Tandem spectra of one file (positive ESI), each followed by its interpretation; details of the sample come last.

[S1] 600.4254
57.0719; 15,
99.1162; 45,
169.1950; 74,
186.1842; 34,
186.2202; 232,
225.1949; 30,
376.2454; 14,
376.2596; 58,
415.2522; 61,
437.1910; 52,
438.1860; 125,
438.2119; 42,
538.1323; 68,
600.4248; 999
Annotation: By mass alone: 169.1950 C12H25+, 99.1162 C7H15+. Observed at 41 s.

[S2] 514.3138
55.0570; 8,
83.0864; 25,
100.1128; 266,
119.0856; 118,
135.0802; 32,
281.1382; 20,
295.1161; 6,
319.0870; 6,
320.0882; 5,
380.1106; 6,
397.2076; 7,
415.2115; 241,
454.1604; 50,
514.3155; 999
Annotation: By mass alone: 119.0856 C9H11+, 100.1128 C6H14N+, 83.0864 C6H11+. Formula candidates: C30H44NO6+ (72% of fragment height); C28H45NNaO6+ (75% of fragment height). Observed at 49 s.

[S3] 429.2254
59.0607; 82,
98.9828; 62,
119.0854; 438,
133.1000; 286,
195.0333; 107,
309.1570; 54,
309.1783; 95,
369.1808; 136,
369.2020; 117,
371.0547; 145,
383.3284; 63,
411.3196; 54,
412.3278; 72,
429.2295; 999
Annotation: Best ion formula, uncertain: C25H33O6+. This scan alone may not settle the call. Observed at 50 s.

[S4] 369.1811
55.0576; 24,
57.0733; 28,
83.0504; 115 [C5H7O+],
175.0145; 79,
227.0451; 38,
231.0729; 23,
257.0567; 130 [C13H9N2O4+ (C8H16 lost)],
309.1735; 36,
313.1203; 999 [C17H17N2O4+ (C4H8 lost)],
352.2747; 28,
369.1815; 616 [C21H25N2O4+ (precursor)]
Annotation: Best ion formula, uncertain: C21H25N2O4+. Observed at 53 s.

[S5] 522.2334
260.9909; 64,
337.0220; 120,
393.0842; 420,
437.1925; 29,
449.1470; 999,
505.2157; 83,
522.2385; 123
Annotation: Formula candidates: C26H36NO10+ (82% of fragment height). Observed at 58 s.

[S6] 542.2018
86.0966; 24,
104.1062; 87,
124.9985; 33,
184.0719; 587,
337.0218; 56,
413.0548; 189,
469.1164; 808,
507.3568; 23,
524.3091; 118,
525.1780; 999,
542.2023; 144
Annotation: Losses from the precursor: NH3 to 525.1780. By mass alone: 104.1062 C5H14NO+. Formula candidates: C25H34N3NaO7P+ (85% of fragment height). Observed at 59 s.

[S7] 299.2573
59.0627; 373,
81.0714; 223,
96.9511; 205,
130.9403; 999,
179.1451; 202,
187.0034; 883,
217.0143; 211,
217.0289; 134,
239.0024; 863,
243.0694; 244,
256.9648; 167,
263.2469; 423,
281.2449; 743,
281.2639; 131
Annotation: Best ion formula, uncertain: C18H35O3+. Some main peaks are unassigned, so the spectrum may be mixed. Observed at 65 s.

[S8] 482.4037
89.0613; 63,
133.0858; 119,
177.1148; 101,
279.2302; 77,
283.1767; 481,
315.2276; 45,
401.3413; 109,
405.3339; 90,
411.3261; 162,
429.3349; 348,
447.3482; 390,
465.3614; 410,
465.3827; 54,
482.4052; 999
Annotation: Ion formula C25H56NO7+; adduct and structure open. This scan alone may not settle the call. Observed at 66 s.

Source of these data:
Organism or sample type: Homo sapiens
Study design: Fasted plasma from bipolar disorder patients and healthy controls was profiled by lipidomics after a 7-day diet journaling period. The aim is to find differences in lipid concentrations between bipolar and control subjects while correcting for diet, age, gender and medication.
Clinical group: bipolar disorder (type I)
Material: fasted plasma
Method: positive mode QTOF
Data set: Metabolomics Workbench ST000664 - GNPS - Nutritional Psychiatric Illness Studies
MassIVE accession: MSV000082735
